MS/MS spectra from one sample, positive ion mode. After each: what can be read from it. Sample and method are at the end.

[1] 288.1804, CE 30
strong (>30%): 88.0755 [C4H10NO+] 99.0443 [C5H7O2+] 106.0862 [C4H12NO2+]
medium (5-30%): 146.0135 199.0927
Which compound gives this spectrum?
Tentative composition C14H26NO5+. (p = 0.79) The spectrum may be mixed. Retention time: 28.2 min.

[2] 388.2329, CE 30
strong (>30%): 88.1122 [C5H14N+]
medium (5-30%): 88.1181 96.0804 [C6H10N+] 107.0938 128.8942 362.2843 383.6966
Identity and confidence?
Tentative composition C19H34NO7+. A better scan would help confirm this. (p = 0.84) The spectrum may be mixed. Retention time: 28.2 min.

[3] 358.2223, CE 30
strong (>30%): 63.0090 74.0965 [C4H12N+] 88.1121 [C5H14N+] 342.9566
Annotation?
Tentative composition C18H32NO6+. (p = 0.52) The spectrum may be mixed. Retention time: 28.2 min.

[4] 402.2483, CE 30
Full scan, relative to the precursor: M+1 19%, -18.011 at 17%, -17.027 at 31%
strong (>30%): 88.1119 [C5H14N+] 97.0650 [C6H9O+] 99.0435 [C5H7O2+] 101.0593 [C5H9O2+] 102.1274 [C6H16N+]
What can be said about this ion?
Tentative composition C20H36NO7+. A better scan would help confirm this. (p = 0.74). Retention time: 28.2 min.

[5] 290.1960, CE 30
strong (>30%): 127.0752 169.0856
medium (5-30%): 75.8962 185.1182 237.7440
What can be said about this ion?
Tentative composition C14H28NO5+. A better scan would help confirm this. Some main peaks are unassigned, so the spectrum may be mixed. The spectrum may be mixed. Retention time: 28.2 min.

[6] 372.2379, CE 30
strong (>30%): 88.1121 [C5H14N+]
medium (5-30%): 71.0589 74.0965 [C4H12N+] 202.9585 334.1007
What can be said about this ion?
Tentative composition C19H34NO6+. (p = 0.79) The spectrum may be mixed. Retention time: 28.2 min.

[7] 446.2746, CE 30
strong (>30%): 59.0606 82.0680 88.1120 [C5H14N+] 123.0805 [C8H11O+] 127.1116 [C8H15O+]
Identity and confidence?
Tentative composition C22H40NO8+. A better scan would help confirm this. (p = 0.81) The spectrum may be mixed. Retention time: 28.2 min.

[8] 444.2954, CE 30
strong (>30%): 74.0965 [C4H12N+] 88.1120 [C5H14N+] 105.1075 142.0164 411.0389
Identity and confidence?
Tentative composition C23H42NO7+. A better scan would help confirm this. (p = 0.83) The spectrum may be mixed. Retention time: 28.2 min.

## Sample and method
Organism: Caenorhabditis elegans
Acquired on: Thermo Orbitrap ID-X Tribrid
Study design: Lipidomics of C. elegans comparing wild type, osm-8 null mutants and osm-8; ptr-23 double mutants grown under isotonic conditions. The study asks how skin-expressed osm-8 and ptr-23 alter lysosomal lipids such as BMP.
Medium: NGM plates with OP50, 51 mM NaCl
Time: day 1 adult
Genotype: wild type
Material: whole worms (day 1 adults)
Method: positive mode lipidomics, C18
Study: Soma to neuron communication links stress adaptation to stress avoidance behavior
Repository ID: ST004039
